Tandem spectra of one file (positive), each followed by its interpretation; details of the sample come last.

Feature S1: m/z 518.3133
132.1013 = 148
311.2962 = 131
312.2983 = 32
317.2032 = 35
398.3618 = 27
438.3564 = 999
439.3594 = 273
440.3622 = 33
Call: Likely formula C24H49NO7S ([M+Na]+, ion C24H49NNaO7S+). (p = 0.89). It comes off at 459 s.
Possible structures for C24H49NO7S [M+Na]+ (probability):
  CCCCCCCCCCCCCCCCCC(=O)OCCN(CCO)CCOS(=O)(=O)O (in silico) 21%
  not listed 79%
Peak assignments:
  m/z 438.3564 C24H49NNaO4+
  m/z 132.1013 C6H14NO2+

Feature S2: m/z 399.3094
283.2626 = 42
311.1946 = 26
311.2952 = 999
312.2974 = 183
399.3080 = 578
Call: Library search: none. Formula candidates: C23H43O5+ (71% of fragment height). It comes off at 463 s.

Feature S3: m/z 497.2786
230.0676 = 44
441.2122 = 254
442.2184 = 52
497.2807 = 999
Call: Ion formula probably C24H41N4O5S+. A better scan would help confirm this. It comes off at 466 s.

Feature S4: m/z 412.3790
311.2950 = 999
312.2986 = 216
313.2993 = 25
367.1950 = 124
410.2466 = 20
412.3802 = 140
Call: Ion formula probably C25H50NO3+. (p = 0.74). It comes off at 469 s.
Possible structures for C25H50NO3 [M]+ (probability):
  2-(4-methylmorpholin-4-ium-4-yl)ethyl octadecanoate, CCCCCCCCCCCCCCCCCC(=O)OCC[N+]1(C)CCOCC1 24%
  not listed 76%
Peak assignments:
  m/z 412.3802 C25H50NO3+ (precursor)
  m/z 311.2950 C20H39O2+

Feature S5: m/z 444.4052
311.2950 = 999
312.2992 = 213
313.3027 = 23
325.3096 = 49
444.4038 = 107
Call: Ion formula probably C26H54NO4+. (p = 0.68). It comes off at 473 s.
Possible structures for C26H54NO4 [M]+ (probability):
  CCCCCCCCCCCCCCCCCC(=O)OCC[N+](C)(C)CCOCCO (in silico) 11%
  not listed 89%
Peak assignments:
  m/z 444.4038 C26H54NO4+ (precursor)
  m/z 325.3096 C21H41O2+
  m/z 311.2950 C20H39O2+

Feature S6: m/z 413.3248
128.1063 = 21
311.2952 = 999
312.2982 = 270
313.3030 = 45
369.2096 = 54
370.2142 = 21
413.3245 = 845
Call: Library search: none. Formula candidates: C24H45O5+ (40% of fragment height). It comes off at 483 s.

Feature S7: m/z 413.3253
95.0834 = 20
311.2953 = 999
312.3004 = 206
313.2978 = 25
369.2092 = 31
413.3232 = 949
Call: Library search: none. Formula candidates: C24H45O5+ (52% of fragment height). It comes off at 484 s.

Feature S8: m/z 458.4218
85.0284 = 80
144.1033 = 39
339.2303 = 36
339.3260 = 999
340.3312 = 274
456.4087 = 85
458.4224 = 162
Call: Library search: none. Formula candidates: C27H56NO4+ (52% of fragment height). Low-mass fragments fit 85.0284 C4H5O2+. It comes off at 493 s.

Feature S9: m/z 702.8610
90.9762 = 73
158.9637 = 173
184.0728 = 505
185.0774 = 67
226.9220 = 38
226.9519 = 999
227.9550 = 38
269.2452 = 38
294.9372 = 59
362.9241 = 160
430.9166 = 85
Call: Likely salt cluster ion: C7H14O21P2Na9+. A better scan would help confirm this. (p = 0.80). It comes off at 582 s.

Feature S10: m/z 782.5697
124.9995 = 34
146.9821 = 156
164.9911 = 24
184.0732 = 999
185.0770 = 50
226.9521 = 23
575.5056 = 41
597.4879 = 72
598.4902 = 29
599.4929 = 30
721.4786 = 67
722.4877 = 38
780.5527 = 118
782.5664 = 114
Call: Ion formula probably C44H81NO8P+. Class: Glycerophospholipids. (p = 0.70). It comes off at 584 s.
Peak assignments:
  m/z 782.5664 C44H81NO8P+ (precursor)
  m/z 575.5056 C37H67O4+
  m/z 184.0732 C5H15NO4P+

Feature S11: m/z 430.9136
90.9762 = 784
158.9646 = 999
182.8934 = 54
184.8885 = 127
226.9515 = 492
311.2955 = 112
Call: Likely salt cluster ion: C6H6O12Na7+. (p = 0.84). It comes off at 590 s.

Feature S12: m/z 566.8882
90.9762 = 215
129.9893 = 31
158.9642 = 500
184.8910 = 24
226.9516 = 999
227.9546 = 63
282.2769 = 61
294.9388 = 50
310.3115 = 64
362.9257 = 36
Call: Reads as inorganic or metal-containing ion. (p = 0.80). It comes off at 596 s.

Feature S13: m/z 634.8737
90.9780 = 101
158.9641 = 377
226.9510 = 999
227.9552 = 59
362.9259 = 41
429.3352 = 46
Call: Reads as inorganic or metal-containing ion. (p = 0.80). It comes off at 599 s.

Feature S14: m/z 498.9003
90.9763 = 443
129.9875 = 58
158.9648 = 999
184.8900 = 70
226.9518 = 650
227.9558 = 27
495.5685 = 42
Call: Likely salt cluster ion: C7H3O10F6Na6+. (p = 0.96). It comes off at 609 s.

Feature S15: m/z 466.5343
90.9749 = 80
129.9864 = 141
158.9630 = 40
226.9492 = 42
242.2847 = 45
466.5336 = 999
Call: Reads as inorganic or metal-containing ion. (p = 0.80). It comes off at 615 s.

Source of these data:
Source: Mus musculus
Instrument: impact
Preparation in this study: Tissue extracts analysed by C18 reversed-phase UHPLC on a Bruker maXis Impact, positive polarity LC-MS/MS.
Sample metadata: material: vagina; method: C18 RP-UHPLC positive maXis Impact
